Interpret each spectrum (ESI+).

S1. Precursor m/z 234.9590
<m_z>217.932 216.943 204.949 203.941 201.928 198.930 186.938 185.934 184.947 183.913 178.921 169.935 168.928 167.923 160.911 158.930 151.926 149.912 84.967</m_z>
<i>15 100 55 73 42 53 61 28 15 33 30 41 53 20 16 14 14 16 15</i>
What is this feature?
Reads as inorganic or metal-containing ion. RT = 6 s

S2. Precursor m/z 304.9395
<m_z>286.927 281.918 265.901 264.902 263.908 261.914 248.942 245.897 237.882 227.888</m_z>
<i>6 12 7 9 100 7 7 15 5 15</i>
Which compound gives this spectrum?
Reads as inorganic or metal-containing ion. RT = 8 s

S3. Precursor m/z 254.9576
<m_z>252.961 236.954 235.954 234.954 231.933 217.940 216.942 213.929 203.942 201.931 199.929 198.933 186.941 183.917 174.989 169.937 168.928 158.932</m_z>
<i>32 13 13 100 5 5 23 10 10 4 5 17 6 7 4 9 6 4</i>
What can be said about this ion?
Reads as inorganic or metal-containing ion. RT = 10 s

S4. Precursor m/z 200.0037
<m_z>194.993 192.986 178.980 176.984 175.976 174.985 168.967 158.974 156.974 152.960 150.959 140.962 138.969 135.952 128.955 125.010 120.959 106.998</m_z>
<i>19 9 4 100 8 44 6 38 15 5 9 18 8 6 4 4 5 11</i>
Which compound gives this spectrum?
Reads as inorganic or metal-containing ion. RT = 10 s

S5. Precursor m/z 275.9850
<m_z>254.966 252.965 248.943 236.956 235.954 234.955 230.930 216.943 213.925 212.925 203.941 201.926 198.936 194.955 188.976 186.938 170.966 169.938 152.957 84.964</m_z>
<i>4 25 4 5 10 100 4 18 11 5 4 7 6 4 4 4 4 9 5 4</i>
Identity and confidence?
Reads as inorganic or metal-containing ion. RT = 11 s

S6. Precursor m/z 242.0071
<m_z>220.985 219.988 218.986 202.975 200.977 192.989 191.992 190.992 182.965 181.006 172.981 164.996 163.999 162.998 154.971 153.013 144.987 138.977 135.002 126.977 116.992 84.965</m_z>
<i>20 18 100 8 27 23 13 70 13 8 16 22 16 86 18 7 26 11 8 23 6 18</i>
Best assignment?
Reads as inorganic or metal-containing ion. RT = 19 s

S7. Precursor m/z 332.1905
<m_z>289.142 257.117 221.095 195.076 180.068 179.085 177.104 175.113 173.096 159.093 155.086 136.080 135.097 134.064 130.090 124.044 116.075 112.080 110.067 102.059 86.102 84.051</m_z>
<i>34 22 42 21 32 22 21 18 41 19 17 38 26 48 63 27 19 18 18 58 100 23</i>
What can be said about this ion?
Best ion formula, uncertain: C19H26NO4+. A better scan would help confirm this. Some main peaks are unassigned, so the spectrum may be mixed. RT = 162 s

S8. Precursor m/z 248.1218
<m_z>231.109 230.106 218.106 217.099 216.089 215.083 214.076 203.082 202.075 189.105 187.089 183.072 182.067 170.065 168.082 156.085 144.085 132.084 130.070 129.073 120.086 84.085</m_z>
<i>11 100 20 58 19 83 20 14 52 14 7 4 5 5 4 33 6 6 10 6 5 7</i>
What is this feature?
Reads as metal adduct ion. RT = 163 s

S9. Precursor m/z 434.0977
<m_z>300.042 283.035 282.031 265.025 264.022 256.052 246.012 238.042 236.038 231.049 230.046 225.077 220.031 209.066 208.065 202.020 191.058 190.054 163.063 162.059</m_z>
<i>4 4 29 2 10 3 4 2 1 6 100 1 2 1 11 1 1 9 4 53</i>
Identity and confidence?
Formula candidates: C15H21N3O10P+ 0.37. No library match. RT = 173 s

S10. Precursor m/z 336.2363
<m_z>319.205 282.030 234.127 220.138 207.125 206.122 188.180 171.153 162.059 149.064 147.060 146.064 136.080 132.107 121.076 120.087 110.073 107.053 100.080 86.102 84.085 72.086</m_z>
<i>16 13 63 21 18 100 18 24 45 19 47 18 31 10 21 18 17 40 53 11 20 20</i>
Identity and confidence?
Formula: undetermined. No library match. RT = 176 s

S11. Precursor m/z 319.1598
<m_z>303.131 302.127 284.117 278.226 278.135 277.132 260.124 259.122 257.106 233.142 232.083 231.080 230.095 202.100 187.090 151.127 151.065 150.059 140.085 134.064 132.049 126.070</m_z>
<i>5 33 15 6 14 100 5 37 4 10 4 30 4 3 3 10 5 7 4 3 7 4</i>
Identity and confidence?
Reads as metal adduct ion. RT = 179 s

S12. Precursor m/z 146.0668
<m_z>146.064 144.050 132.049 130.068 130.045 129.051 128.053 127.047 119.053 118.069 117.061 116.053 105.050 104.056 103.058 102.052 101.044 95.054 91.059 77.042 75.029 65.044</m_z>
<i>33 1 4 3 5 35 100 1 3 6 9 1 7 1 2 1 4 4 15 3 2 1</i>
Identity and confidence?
C6H12NOS+; most likely C6H11NOS as [M+H]+. No structure assigned. RT = 193 s.
Assigned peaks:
146.064: C6H12NOS+ (precursor)
128.053: C6H10NS+
118.069: C5H12NS+
91.059: C4H11S+

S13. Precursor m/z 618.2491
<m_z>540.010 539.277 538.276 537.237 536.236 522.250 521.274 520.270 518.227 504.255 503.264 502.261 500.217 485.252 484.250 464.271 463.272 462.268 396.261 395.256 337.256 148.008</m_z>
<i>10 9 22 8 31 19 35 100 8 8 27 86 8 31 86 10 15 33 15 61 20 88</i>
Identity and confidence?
Best ion formula, uncertain: C26H46NNaO10PS+. RT = 253 s.
Assigned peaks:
148.008: C4H6NO3S+
Possible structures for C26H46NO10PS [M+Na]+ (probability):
CC(CCC(=O)NCCS(=O)(=O)O)C1CCC2C3C(O)CC4CC(OP(=O)(O)O)CCC4(C)C3CC(O)C12C (0.15)
other (0.85)

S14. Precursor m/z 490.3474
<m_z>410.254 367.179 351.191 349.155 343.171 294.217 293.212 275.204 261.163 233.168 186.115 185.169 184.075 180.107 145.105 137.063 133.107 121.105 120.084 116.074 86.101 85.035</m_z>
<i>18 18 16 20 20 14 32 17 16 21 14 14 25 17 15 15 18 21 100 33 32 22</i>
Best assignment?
Formula: undetermined. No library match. RT = 265 s

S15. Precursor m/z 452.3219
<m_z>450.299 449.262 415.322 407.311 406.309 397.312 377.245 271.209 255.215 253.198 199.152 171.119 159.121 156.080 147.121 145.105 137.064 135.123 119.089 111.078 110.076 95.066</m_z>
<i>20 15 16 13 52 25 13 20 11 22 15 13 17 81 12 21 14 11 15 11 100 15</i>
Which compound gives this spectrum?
Formula: undetermined. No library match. RT = 279 s

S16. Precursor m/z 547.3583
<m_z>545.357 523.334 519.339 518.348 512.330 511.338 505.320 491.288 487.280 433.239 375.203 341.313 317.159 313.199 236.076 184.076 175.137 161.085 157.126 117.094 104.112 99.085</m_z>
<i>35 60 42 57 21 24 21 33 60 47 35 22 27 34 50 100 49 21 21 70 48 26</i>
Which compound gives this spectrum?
Neutral losses: 2 H2O to 511.338. Formula: undetermined. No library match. RT = 446 s

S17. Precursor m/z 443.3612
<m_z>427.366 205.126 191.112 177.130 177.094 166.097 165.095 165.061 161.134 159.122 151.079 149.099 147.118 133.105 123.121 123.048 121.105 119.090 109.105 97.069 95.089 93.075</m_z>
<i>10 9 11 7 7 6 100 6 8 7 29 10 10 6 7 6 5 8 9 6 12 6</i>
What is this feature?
Formula: undetermined. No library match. RT = 449 s

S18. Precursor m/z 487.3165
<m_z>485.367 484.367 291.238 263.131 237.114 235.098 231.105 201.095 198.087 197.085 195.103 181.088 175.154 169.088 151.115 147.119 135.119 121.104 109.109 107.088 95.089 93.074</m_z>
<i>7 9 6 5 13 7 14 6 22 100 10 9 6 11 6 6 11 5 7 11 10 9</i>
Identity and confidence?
Formula: undetermined. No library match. RT = 482 s

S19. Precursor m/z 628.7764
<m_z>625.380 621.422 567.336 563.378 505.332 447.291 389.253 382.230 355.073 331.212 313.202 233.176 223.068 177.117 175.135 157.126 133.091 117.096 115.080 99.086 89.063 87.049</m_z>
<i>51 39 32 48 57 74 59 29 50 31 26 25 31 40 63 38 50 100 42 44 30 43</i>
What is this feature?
Reads as siloxane background ion. A better scan would help confirm this. RT = 543 s

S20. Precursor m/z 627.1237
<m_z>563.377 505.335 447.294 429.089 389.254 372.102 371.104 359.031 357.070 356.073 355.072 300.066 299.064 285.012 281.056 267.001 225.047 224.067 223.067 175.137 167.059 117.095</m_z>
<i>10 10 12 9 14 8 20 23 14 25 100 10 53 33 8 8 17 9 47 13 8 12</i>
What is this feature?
Reads as siloxane background ion. RT = 544 s

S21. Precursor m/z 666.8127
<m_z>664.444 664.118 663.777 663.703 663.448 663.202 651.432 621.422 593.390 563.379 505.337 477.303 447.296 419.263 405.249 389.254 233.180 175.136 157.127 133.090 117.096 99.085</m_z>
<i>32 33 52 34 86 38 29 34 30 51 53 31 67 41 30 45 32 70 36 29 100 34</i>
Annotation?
Reads as inorganic or metal-containing ion. A better scan would help confirm this. RT = 603 s

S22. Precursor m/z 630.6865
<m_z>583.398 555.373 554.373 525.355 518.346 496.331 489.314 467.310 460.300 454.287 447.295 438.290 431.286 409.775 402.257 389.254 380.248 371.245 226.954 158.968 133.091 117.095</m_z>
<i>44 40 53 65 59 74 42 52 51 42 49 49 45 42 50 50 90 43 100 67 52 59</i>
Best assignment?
Reads as inorganic or metal-containing ion. A better scan would help confirm this. RT = 697 s

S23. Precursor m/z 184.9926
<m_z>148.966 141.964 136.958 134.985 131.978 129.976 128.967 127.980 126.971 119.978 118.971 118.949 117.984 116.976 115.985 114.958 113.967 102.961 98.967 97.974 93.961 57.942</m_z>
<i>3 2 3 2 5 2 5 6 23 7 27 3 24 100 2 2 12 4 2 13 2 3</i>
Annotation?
Reads as inorganic or metal-containing ion. RT = 745 s

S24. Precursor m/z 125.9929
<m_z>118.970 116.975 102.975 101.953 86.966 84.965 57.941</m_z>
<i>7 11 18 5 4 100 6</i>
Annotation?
Reads as inorganic or metal-containing ion. RT = 747 s

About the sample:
Organism or sample type: Mus musculus
Mass spectrometer: impact
Preparation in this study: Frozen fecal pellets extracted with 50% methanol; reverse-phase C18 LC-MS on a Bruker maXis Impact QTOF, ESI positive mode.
Material: feces
Health: healthy
Latitude and longitude as deposited: 32.84 N, 117.26 W
Infection phase: pre
Treatment: uninfected control
Time: day 0 post-infection
Method: LC-MS C18 positive ESI, maXis Impact
Extract: 50% methanol
Keywords: Chagas, fecal, Trypanosoma cruzi
